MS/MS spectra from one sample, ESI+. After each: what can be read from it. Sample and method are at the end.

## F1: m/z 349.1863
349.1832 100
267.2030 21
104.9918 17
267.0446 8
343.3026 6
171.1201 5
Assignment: Ion formula probably C14H30NaO8+. This ion alone may not settle the call. Eluted at 45 s.

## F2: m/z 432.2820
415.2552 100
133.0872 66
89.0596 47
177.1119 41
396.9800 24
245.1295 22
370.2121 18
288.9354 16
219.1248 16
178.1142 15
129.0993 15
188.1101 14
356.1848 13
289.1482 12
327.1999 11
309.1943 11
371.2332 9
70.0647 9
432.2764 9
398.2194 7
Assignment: Composition C18H42NO10+; not identified further. A better scan would help confirm this. Eluted at 50 s.

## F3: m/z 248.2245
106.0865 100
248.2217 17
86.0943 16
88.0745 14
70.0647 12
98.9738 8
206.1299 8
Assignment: C13H30NO3+; most likely C13H29NO3 as [M+H]+. No structure assigned. Likely class: Organonitrogen compounds. Eluted at 52 s.

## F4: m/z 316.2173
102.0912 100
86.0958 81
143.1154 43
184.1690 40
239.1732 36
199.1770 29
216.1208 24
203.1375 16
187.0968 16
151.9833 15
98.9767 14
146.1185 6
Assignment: By mass alone: 86.0958 C5H12N+. No formula scored well. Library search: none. Eluted at 53 s.

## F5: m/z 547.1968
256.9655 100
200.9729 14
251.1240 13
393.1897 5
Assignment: Formula candidates: C22H37NaO12P+ 0.09. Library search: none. Eluted at 71 s.

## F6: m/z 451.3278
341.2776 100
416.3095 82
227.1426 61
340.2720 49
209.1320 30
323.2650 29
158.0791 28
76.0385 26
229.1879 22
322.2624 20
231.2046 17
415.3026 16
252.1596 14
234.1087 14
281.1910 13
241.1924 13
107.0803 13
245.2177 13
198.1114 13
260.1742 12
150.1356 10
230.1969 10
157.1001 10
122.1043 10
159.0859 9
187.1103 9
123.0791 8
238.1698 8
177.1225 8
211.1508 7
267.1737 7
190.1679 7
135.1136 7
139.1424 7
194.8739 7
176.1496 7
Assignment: Mass differences fit 2 H2O to 415.3026. By mass alone: 76.0385 C2H6NO2+. No formula scored well. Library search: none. Eluted at 91 s.

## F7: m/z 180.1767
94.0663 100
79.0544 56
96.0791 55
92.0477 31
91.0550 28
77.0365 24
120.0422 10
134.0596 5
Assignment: Ion formula probably C12H22N+. A better scan would help confirm this. Eluted at 97 s.

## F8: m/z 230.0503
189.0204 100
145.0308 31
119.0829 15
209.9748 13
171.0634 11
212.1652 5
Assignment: Formula candidates: C9H12NO4S+ 0.41. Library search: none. Eluted at 100 s.

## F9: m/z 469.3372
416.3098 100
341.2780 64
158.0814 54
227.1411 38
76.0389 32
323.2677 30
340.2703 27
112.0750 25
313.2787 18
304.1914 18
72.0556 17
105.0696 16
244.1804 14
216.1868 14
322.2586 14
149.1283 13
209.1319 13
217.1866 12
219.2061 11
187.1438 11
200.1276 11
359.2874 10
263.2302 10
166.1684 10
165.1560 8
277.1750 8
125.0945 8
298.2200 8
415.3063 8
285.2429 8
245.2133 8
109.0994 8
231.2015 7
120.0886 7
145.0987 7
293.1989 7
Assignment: By mass alone: 158.0814 C7H12NO3+, 105.0696 C8H9+, 76.0389 C2H6NO2+. No formula scored well. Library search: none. Eluted at 102 s.

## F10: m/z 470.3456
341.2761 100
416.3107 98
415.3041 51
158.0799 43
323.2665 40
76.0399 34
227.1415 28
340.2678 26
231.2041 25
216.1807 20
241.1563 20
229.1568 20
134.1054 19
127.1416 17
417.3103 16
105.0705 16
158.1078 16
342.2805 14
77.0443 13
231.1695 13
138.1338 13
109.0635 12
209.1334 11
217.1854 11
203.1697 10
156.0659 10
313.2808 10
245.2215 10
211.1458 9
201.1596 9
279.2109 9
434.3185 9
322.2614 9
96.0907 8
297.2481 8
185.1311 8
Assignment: Mass differences fit 3 H2O to 416.3107. By mass alone: 156.0659 C7H10NO3+, 105.0705 C8H9+, 76.0399 C2H6NO2+. No formula scored well. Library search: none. Eluted at 102 s.

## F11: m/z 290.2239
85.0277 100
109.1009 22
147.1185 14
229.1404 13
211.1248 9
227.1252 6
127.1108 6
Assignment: By mass alone: 109.1009 C8H13+, 85.0277 C4H5O2+. Formula candidates: C17H28N3O+ 0.22. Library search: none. Eluted at 130 s.

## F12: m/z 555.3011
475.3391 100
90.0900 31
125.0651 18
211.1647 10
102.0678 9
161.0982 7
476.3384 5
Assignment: Mass differences fit SO3 to 475.3391. Ion formula probably C27H48NaO8S+. Likely class: Steroids and steroid derivatives. Eluted at 132 s.
Possible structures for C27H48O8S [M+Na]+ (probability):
  0.19 5b-Cyprinol sulfate, CC(CCCC(CO)COS(=O)(=O)O)C1CCC2C3C(O)CC4CC(O)CCC4(C)C3CC(O)C12C
  0.81 other

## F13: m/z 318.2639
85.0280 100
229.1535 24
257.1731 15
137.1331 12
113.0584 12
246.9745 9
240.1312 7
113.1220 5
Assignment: By mass alone: 85.0280 C4H5O2+. No formula scored well. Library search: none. Eluted at 135 s.

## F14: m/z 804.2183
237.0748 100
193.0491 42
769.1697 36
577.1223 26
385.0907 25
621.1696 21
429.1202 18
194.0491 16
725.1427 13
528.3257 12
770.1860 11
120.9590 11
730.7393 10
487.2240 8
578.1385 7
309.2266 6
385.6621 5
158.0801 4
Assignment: Ion formula probably C40H38NO17+. Eluted at 146 s.
Possible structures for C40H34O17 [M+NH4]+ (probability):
  0.14 O=C(O)c1ccc(C(=O)OCCOC(=O)c2ccc(C(=O)OCCOC(=O)c3ccc(C(=O)OCCOC(=O)c4ccc(C(=O)OCCO)cc4)cc3)cc2)cc1
  0.86 other

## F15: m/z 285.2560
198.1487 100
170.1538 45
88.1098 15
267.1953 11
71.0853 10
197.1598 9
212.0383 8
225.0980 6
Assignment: Tentatively N,N'-dipentylhexanediamide, CCCCCNC(=O)CCCCC(=O)NCCCCC (C16H32N2O2, [M+H]+). Likely class: Fatty Acyls. Eluted at 147 s.
Possible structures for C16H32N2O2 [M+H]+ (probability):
  0.57 N,N'-dipentylhexanediamide, CCCCCNC(=O)CCCCC(=O)NCCCCC
  0.06 N,N'-bis(3-methylbutyl)hexanediamide, CC(C)CCNC(=O)CCCCC(=O)NCCC(C)C
  0.37 other

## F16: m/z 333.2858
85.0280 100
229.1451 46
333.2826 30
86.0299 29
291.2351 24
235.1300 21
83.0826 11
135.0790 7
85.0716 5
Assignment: Mass differences fit C3H6 to 291.2351. By mass alone: 85.0280 C4H5O2+. No formula scored well. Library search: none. Eluted at 149 s.

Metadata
Mass spectrometer: 6560 Q-TOF LC/MS
Study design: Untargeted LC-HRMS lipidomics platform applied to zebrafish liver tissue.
This injection: run type: pooled QC
Project: Lipidomics of zebrafish liver tissues
